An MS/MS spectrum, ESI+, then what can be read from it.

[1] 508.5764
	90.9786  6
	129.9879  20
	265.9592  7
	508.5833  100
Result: Likely inorganic or metal-containing ion. Elutes at 11.8 min.

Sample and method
Sample origin: Mus musculus
MS platform: impact
Preparation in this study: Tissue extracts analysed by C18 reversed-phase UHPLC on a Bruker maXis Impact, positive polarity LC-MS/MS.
Material: uterus
Method: C18 RP-UHPLC positive maXis Impact
Treatment: Candida colonization
MassIVE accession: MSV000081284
